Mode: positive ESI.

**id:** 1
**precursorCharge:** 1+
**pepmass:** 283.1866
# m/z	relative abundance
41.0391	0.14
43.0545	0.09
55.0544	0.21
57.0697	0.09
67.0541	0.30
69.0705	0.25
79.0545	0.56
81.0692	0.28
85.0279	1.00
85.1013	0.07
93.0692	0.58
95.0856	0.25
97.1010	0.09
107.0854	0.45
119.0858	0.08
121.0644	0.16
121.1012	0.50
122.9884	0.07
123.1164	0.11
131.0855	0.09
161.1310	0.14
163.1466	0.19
Low-mass fragments fit 97.1010 C7H13+, 85.1013 C6H13+, 81.0692 C6H9+, 79.0545 C6H7+, 69.0705 C5H9+, 67.0541 C5H7+, 57.0697 C4H9+, 55.0544 C4H7+, 43.0545 C3H7+, 41.0391 C3H5+. No formula scored well. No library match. Observed at 29.4 min.

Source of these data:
Sample origin: Homo sapiens
Instrument: 6545 Q-TOF LC/MS
Dataset: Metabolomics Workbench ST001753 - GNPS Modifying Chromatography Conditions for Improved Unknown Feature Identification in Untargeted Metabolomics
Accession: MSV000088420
